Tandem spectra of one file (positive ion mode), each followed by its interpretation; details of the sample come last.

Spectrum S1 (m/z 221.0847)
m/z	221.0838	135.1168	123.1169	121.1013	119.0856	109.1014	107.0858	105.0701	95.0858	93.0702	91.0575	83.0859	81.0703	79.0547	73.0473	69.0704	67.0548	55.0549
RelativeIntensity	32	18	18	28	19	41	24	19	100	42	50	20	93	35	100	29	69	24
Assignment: By mass alone: 123.1169 C9H15+, 119.0856 C9H11+, 109.1014 C8H13+, 107.0858 C8H11+, 105.0701 C8H9+, 95.0858 C7H11+, 93.0702 C7H9+, 83.0859 C6H11+, 81.0703 C6H9+, 79.0547 C6H7+, 69.0704 C5H9+, 67.0548 C5H7+, 55.0549 C4H7+. Formula: undetermined. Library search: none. RT = 11 s

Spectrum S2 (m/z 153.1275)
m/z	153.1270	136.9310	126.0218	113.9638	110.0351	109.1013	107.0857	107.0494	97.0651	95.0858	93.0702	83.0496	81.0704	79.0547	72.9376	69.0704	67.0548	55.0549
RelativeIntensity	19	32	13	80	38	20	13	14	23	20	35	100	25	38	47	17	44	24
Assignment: Losses from the precursor: C2H6O to 107.0857, C4H8 to 97.0651. By mass alone: 109.1013 C8H13+, 107.0857 C8H11+, 97.0651 C6H9O+, 95.0858 C7H11+, 93.0702 C7H9+, 83.0496 C5H7O+, 81.0704 C6H9+, 79.0547 C6H7+, 69.0704 C5H9+, 67.0548 C5H7+, 55.0549 C4H7+. Formula: undetermined. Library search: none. RT = 14 s

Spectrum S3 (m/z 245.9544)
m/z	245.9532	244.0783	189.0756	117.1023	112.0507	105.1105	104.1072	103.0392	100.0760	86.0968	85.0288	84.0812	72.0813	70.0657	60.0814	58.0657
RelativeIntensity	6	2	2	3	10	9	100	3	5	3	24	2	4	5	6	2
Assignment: Formula: undetermined. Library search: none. RT = 18 s

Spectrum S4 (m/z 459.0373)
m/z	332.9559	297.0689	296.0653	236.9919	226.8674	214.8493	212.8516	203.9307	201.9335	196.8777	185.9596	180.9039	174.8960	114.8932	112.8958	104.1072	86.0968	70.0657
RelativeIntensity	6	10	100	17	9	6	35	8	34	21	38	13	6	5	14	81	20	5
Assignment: By mass alone: 104.1072 C5H14NO+, 86.0968 C5H12N+, 70.0657 C4H8N+. Often a marker: 104.1072 (choline), 86.0968 (leucine or isoleucine immonium); isomers are possible. Formula: undetermined. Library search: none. RT = 18 s

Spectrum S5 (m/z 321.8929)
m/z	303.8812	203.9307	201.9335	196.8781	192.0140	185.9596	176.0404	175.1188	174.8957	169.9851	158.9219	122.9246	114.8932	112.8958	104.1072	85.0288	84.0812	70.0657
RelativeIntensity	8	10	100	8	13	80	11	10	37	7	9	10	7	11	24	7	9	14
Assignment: Reads as inorganic or metal-containing ion. (p = 0.80). RT = 19 s

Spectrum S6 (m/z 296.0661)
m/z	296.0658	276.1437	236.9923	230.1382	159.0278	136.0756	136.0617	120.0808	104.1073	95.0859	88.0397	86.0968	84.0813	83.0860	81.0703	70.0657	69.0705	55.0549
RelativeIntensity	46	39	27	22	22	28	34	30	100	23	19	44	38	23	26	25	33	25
assignment	C8H20KNO6P+ precursor	-	C5H11KO6P+ (*CCOP(=O)([O-])OCC(O)CO)	-	-	C8H10NO+	-	C8H10N+	C5H14NO+ choline	C7H11+	C3H6NO2+	C5H12N+	C5H10N+	C6H11+	C6H9+	C4H8N+	C5H9+	C4H7+
Assignment: Likely Glycero-3-phosphocholine, C[N+](C)(C)CCOP(=O)([O-])OCC(O)CO (C8H20NO6P, [M+K]+). Class: Glycerophospholipids. Another ion of the same compound would help confirm this. (p = 0.82). RT = 26 s

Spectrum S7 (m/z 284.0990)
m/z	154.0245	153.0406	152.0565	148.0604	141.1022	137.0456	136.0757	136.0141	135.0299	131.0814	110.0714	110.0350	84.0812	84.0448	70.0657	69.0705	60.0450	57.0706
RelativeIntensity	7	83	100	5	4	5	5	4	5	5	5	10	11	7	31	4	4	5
assignment	C5H4N3O3+	C5H5N4O2+	C5H6N5O+	C5H10NO4+	-	-	C8H10NO+	-	-	C5H11N2O2+	C5H8N3+	C4H4N3O+	C5H10N+	C4H6NO+	C4H8N+	-	-	C4H9+
Assignment: [M+H]+ of C10H13N5O5; best candidate, uncertain: Guanosine, Nc1nc2c(ncn2C2OC(CO)C(O)C2O)c(=O)[nH]1. Class: Purine nucleosides. (p = 0.63). RT = 27 s.
Ranked candidates for C10H13N5O5 [M+H]+: 63% Guanosine, Nc1nc2c(ncn2C2OC(CO)C(O)C2O)c(=O)[nH]1; 37% other

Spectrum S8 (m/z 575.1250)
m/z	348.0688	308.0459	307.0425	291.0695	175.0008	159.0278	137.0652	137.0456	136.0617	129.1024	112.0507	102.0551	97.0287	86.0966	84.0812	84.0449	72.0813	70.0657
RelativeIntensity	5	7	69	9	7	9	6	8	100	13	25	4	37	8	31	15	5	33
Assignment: By mass alone: 112.0507 C4H6N3O+, 97.0287 C5H5O2+, 86.0966 C5H12N+, 84.0812 C5H10N+, 84.0449 C4H6NO+, 72.0813 C4H10N+, 70.0657 C4H8N+. Often a marker: 84.0812 (lysine or pipecolate immonium), 70.0657 (proline immonium); isomers are possible. Tentative formulas, best first: C16H29N6O13P2+ 0.16. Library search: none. RT = 29 s

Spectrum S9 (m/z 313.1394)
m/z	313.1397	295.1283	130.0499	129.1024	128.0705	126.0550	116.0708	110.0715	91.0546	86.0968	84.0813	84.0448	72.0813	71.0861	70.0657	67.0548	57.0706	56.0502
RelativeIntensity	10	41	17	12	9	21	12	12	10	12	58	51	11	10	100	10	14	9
assignment	C14H21N2O6+ precursor	C14H19N2O5+ (H2O lost)	C5H8NO3+	C6H13N2O+	C6H10NO2+	C6H8NO2+	C5H10NO2+	-	C7H7+	C5H12N+	C5H10N+	C4H6NO+	C4H10N+	C5H11+	C4H8N+	C5H7+	C4H9+	C3H6N+
Assignment: Best ion formula, uncertain: C14H21N2O6+. The call may need more than this one scan. (p = 0.72). RT = 30 s.
Ranked candidates for C14H20N2O6 [M+H]+: 12% O=C(O)CCC(=O)N1CCCC1C(=O)N1CCCC1C(=O)O (in silico); 88% other

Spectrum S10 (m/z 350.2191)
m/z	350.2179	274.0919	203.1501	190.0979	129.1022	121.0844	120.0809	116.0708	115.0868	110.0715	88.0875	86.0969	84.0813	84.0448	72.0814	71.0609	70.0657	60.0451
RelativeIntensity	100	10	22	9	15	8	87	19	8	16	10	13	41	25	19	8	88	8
assignment	C17H28N5O3+ precursor	-	C8H19N4O2+	C10H12N3O+	C6H13N2O+	-	C8H10N+	C5H10NO2+	C5H11N2O+	C5H8N3+	C3H10N3+	C5H12N+	C5H10N+	C4H6NO+	C4H10N+	C3H7N2+	C4H8N+	C2H6NO+
Assignment: Ion C17H28N5O3+, likely [M+H]+ of C17H27N5O3; structure open. Class: Carboxylic acids and derivatives. (p = 0.88). RT = 35 s.
Ranked candidates for C17H27N5O3 [M+H]+: 11% CN(C)C(=N)NCCCC(NC(=O)C(N)Cc1ccccc1)C(=O)O (in silico); 8% CN(C)C(=N)NCCCC(N)C(=O)NC(Cc1ccccc1)C(=O)O (in silico); 81% other

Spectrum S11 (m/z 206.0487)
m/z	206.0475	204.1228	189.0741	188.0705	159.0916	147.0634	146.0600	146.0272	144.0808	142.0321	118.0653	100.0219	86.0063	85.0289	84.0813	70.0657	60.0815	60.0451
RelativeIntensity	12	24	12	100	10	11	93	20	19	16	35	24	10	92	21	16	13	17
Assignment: Best ion formula, uncertain: C7H12NO4S+. Much of the strong signal is not assigned to this ion. RT = 46 s

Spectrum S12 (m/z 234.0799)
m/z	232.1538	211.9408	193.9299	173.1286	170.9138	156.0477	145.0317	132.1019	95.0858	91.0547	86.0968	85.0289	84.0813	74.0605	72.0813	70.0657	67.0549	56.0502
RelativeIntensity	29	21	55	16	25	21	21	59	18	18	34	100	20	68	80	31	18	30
assignment	-	-	-	-	-	C7H10NOS+ (C2H6O3 lost)	C6H9O2S+ (C3H7NO2 lost)	C6H14NO2+	C7H11+	C7H7+	C5H12N+	C4H5O2+	C5H10N+	C3H8NO+	C4H10N+	C4H8N+	C5H7+	C3H6N+
Assignment: Best ion formula, uncertain: C9H16NO4S+. The call may need more than this one scan. (p = 0.53). RT = 94 s

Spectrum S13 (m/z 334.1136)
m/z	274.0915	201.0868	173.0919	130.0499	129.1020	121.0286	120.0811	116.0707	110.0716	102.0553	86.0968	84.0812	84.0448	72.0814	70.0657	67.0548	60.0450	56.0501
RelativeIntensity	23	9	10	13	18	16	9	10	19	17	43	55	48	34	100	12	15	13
assignment	C11H16NO7+ (C2H4O2 lost)	-	-	C5H8NO3+	-	C7H5O2+	C8H10N+	C5H10NO2+	-	C4H8NO2+	C5H12N+	C5H10N+	C4H6NO+	C4H10N+	C4H8N+	C5H7+	C2H6NO+	C3H6N+
Assignment: The ion is C13H20NO9+. A better scan would help confirm this. (p = 0.95). RT = 117 s.
Ranked candidates: 4% 5-N-Acetyl-9-O-acetyl-2-deoxy-2,3-didehydro-neuraminic acid, CC(=O)NC1C(O)C=C(C(=O)O)OC1C(O)C(O)COC(C)=O as [M+H]+; 4% N-Acetyl-9-O-acetylneuraminic acid, CC(=O)NC1C(O)CC(O)(C(=O)O)OC1C(O)C(O)COC(C)=O as [M+H-H2O]+; 3% CC(=O)NC1C(O)CC(OC(C)=O)(C(=O)O)OC1C(O)C(O)CO as [M+H-H2O]+; 89% other

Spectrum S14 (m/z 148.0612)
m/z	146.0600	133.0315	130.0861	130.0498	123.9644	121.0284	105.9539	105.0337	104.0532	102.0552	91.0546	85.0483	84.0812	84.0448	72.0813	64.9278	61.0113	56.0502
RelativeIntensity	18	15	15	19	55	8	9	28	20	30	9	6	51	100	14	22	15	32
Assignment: [M+H]+ of C5H9NO4; a weak lead is glutamic acid, NC(CCC(=O)O)C(=O)O or something close to it. RT = 129 s

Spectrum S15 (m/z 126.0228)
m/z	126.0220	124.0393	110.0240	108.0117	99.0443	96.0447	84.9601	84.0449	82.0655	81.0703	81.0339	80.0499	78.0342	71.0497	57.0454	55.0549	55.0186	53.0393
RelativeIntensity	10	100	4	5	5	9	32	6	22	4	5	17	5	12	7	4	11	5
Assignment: Best ion formula, uncertain: C2H8NO3S+. Much of the strong signal is not assigned to this ion. RT = 129 s

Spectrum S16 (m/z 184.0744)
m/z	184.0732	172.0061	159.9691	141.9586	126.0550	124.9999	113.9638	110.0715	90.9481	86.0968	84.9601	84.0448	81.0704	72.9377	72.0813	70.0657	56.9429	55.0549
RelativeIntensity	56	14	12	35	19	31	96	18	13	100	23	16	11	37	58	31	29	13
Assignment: The ion is C5H15NO4P+. RT = 129 s

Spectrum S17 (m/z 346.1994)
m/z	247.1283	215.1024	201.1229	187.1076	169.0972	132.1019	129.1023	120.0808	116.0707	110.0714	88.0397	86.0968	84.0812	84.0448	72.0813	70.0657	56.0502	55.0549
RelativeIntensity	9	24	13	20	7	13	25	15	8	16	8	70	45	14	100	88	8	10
assignment	C10H19N2O5+ (C5H9NO lost)	C9H15N2O4+	C9H17N2O3+	C8H15N2O3+	C8H13N2O2+	C6H14NO2+	C6H13N2O+	C8H10N+	C5H10NO2+	C5H8N3+	C3H6NO2+	C5H12N+	C5H10N+	C4H6NO+	C4H10N+	C4H8N+	C3H6N+	C4H7+
Assignment: Best ion formula, uncertain: C15H28N3O6+. (p = 0.69). RT = 134 s

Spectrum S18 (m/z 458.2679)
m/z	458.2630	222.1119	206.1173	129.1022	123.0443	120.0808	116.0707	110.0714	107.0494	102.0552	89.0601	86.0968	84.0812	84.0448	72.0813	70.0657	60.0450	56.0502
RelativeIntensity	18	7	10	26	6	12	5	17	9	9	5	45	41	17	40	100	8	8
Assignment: By mass alone: 123.0443 C7H7O2+, 120.0808 C8H10N+, 116.0707 C5H10NO2+, 110.0714 C5H8N3+, 107.0494 C7H7O+, 102.0552 C4H8NO2+, 86.0968 C5H12N+, 84.0812 C5H10N+, 84.0448 C4H6NO+, 72.0813 C4H10N+, 70.0657 C4H8N+, 60.0450 C2H6NO+, 56.0502 C3H6N+. Often a marker: 110.0714 (histidine immonium), 86.0968 (leucine or isoleucine immonium), 84.0812 (lysine or pipecolate immonium); isomers are possible. Tentative formulas, best first: C22H40N3O5S+ 0.28. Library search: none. RT = 135 s

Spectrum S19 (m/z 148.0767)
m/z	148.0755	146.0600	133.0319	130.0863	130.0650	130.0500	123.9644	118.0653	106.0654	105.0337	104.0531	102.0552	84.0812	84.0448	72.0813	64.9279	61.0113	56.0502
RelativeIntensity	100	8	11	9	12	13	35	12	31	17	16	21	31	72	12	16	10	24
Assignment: Ion C9H10NO+, likely [M+H]+ of C9H9NO; structure open. RT = 145 s

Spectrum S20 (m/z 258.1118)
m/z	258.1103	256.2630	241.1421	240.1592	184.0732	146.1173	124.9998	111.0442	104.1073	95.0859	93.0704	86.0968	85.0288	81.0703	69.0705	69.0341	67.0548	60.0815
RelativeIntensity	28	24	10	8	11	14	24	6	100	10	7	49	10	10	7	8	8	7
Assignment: By mass alone: 104.1073 C5H14NO+, 95.0859 C7H11+, 93.0704 C7H9+, 86.0968 C5H12N+, 85.0288 C4H5O2+, 81.0703 C6H9+, 69.0705 C5H9+, 69.0341 C4H5O+, 67.0548 C5H7+, 60.0815 C3H10N+. Often a marker: 104.1073 (choline); isomers are possible. Tentative formulas, best first: C15H16NO3+ 0.23. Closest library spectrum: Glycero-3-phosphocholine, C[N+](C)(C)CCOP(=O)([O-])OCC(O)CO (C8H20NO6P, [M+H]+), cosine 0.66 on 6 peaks; too weak to name it. RT = 145 s

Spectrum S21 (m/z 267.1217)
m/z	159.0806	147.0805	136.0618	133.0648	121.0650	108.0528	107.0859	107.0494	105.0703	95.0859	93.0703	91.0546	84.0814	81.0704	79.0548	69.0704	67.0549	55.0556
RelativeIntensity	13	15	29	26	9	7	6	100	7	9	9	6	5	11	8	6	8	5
assignment	C11H11O+	C10H11O+	-	C9H9O+	C8H9O+	-	C8H11+	C7H7O+	C8H9+	C7H11+	C7H9+	C7H7+	-	C6H9+	C6H7+	C5H9+	C5H7+	-
Assignment: Best ion formula, uncertain: C12H20NaO5+. The call may need more than this one scan. (p = 0.58). RT = 148 s

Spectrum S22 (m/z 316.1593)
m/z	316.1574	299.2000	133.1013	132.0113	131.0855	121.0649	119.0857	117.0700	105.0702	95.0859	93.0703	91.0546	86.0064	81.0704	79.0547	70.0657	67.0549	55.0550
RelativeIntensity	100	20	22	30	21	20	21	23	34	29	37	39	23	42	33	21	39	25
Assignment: By mass alone: 133.1013 C10H13+, 131.0855 C10H11+, 119.0857 C9H11+, 117.0700 C9H9+, 105.0702 C8H9+, 95.0859 C7H11+, 93.0703 C7H9+, 91.0546 C7H7+, 81.0704 C6H9+, 79.0547 C6H7+, 70.0657 C4H8N+, 67.0549 C5H7+, 55.0550 C4H7+. Often a marker: 91.0546 (benzyl or tropylium), 70.0657 (proline immonium); isomers are possible. Tentative formulas, best first: C15H26NO4S+ 0.47; C11H26NO9+ 0.43. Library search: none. RT = 149 s

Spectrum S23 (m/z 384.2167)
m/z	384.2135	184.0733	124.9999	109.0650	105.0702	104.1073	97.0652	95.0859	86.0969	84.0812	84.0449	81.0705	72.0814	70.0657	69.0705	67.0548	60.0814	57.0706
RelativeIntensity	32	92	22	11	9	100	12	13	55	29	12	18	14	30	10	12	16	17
assignment	C16H35NO7P+ precursor	C5H15NO4P+	C2H6O4P+	C7H9O+	C8H9+	C5H14NO+	C6H9O+	C7H11+	C5H12N+	C5H10N+	C4H6NO+	C6H9+	C4H10N+	C4H8N+	C5H9+	C5H7+	C3H10N+	C4H9+
Assignment: Tentatively the lipid LPC 8:0 (C16H34NO7P, [M+H]+). (p = 0.55). RT = 149 s

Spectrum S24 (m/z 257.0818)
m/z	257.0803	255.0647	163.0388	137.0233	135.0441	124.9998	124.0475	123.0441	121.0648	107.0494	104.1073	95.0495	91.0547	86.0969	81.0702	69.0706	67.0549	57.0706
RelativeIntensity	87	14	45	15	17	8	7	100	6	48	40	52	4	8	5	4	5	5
assignment	C15H13O4+ precursor	-	C9H7O3+ (*C1COc2cc(O)ccc2C1=O)	C7H5O3+	C8H7O2+	-	-	C7H7O2+	C8H9O+	C7H7O+	-	C6H7O+ (*c1ccc(O)cc1)	C7H7+ benzyl/tropylium	-	-	-	C5H7+	-
Assignment: Likely Dihydrodaidzein, O=C1c2ccc(O)cc2OCC1c1ccc(O)cc1 (C15H12O4, [M+H]+). Class: Isoflavonoids. (p = 0.83). RT = 150 s.
Ranked candidates for C15H12O4 [M+H]+: 83% Dihydrodaidzein, O=C1c2ccc(O)cc2OCC1c1ccc(O)cc1; 3% 4,6-dihydroxy-2-(4-hydroxyphenyl)-2,3-dihydroinden-1-one, O=C1c2cc(O)cc(O)c2CC1c1ccc(O)cc1; 14% other

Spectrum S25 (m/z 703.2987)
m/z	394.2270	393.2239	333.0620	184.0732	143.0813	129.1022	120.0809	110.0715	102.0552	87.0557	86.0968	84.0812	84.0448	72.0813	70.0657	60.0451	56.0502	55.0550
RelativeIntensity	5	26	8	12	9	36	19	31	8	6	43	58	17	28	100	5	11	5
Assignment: By mass alone: 143.0813 C6H11N2O2+, 120.0809 C8H10N+, 110.0715 C5H8N3+, 102.0552 C4H8NO2+, 87.0557 C3H7N2O+, 86.0968 C5H12N+, 84.0812 C5H10N+, 84.0448 C4H6NO+, 72.0813 C4H10N+, 70.0657 C4H8N+, 56.0502 C3H6N+. Often a marker: 120.0809 (phenylalanine immonium), 110.0715 (histidine immonium), 84.0812 (lysine or pipecolate immonium); isomers are possible. Formula: undetermined. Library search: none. RT = 152 s

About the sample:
Species: Mus musculus
Mass spectrometer: Q Exactive Plus
Preparation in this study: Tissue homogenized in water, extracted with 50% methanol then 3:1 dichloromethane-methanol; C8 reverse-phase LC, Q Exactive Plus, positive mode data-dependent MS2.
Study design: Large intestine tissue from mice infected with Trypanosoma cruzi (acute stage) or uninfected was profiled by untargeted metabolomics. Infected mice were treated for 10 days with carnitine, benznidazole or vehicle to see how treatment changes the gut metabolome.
This injection: health: acute Chagas disease (T. cruzi infected); time: 10 days of treatment; intestine segment position: B; material: large intestine tissue; treatment: vehicle
Study: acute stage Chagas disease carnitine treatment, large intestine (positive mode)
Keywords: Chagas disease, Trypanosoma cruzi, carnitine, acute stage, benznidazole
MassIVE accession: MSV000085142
